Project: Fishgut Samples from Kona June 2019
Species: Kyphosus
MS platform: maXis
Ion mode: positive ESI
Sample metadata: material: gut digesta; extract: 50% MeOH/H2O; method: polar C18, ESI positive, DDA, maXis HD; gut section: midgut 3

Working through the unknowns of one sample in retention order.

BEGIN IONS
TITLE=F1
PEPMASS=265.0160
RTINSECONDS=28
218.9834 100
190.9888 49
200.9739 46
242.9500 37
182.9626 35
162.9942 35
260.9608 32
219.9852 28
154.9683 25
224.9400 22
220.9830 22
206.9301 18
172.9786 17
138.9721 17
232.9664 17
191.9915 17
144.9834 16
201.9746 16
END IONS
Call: Reads as inorganic or metal-containing ion.

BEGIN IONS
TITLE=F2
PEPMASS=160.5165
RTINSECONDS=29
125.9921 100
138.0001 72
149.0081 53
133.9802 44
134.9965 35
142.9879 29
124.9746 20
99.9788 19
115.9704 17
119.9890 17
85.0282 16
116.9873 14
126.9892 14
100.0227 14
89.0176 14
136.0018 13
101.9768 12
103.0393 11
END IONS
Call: Unknown.

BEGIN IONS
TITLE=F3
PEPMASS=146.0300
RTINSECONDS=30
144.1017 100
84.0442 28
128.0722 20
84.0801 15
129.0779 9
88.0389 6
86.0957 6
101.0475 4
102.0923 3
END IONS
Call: By mass alone: 88.0389 C3H6NO2+.
